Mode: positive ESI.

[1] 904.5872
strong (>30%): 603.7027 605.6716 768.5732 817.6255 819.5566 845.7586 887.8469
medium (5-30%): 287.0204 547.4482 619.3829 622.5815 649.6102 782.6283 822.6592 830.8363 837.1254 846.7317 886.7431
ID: Ion formula probably C47H87NO13P+. tR 65.1 min.

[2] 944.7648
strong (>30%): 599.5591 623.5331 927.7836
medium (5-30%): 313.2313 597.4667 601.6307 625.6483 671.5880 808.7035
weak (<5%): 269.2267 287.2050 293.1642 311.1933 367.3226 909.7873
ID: C61H102NO6+; most likely C61H98O6 as [M+NH4]+. No structure assigned. tR 65.1 min.

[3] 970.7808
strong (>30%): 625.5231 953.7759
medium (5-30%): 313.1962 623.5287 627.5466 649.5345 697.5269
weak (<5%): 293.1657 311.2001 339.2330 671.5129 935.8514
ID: Ion formula probably C63H104NO6+. This scan alone may not settle the call. tR 65.2 min.
Peaks:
  953.7759 C63H103NO5+•
  697.5269 C43H71NO6+•
  649.5345 C47H69O+
  627.5466 C45H71O+

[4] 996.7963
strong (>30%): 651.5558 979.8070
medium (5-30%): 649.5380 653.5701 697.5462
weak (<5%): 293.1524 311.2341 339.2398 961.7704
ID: Ion formula probably C65H106NO6+. tR 65.2 min.
Peaks:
  653.5701 C40H77O6+
  649.5380 C40H73O6+

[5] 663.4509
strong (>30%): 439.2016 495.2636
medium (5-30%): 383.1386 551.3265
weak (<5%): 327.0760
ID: Likely Tris(2,4-di-tert-butylphenyl)phosphate, CC(C)(C)c1ccc(OP(=O)(Oc2ccc(C(C)(C)C)cc2C(C)(C)C)Oc2ccc(C(C)(C)C)cc2C(C)(C)C)c(C(C)(C)C)c1 or a close isomer (C42H63O4P, [M+H]+). Class: Organic phosphoric acids and derivatives. tR 65.2 min.
Possible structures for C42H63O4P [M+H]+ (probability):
  Tris(2,4-di-tert-butylphenyl)phosphate, CC(C)(C)c1ccc(OP(=O)(Oc2ccc(C(C)(C)C)cc2C(C)(C)C)Oc2ccc(C(C)(C)C)cc2C(C)(C)C)c(C(C)(C)C)c1: 0.43
  tris(3,5-ditert-butylphenyl) phosphate, CC(C)(C)c1cc(OP(=O)(Oc2cc(C(C)(C)C)cc(C(C)(C)C)c2)Oc2cc(C(C)(C)C)cc(C(C)(C)C)c2)cc(C(C)(C)C)c1: 0.03
  something else: 0.54
Peaks:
  551.3265 C34H48O4P+
  495.2636 C30H40O4P+
  439.2016 C26H32O4P+
  383.1386 C22H24O4P+

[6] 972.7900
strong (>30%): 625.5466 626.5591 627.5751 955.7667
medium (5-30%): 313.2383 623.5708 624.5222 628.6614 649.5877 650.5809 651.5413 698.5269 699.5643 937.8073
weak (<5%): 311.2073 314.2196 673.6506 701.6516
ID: Ion formula probably C63H104NO6+. The selected precursor is its M+2 isotope peak. tR 65.3 min.

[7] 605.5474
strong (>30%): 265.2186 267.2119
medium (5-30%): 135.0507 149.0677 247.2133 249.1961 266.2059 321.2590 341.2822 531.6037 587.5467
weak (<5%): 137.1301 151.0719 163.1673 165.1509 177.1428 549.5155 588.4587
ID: The ion is C39H73O4+. This scan alone may not settle the call. tR 65.3 min.

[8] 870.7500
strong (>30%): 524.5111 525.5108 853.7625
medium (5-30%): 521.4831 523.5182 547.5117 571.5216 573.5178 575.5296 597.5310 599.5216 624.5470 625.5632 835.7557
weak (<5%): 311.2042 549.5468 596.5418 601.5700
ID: Ion formula probably C55H100NO6+. tR 65.4 min.

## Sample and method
Source: Homo sapiens
MS platform: LTQ Orbitrap Velos
Preparation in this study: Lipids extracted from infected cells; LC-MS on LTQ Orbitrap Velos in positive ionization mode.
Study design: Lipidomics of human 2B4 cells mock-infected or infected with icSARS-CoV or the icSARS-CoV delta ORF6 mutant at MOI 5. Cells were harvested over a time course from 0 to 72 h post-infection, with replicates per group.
Sample: strain: 2B4; material: cells; dose: MOI 5; method: lipidomics, positive ionization, LTQ Orbitrap Velos; time: 24 h post-infection; treatment: mock infection
Data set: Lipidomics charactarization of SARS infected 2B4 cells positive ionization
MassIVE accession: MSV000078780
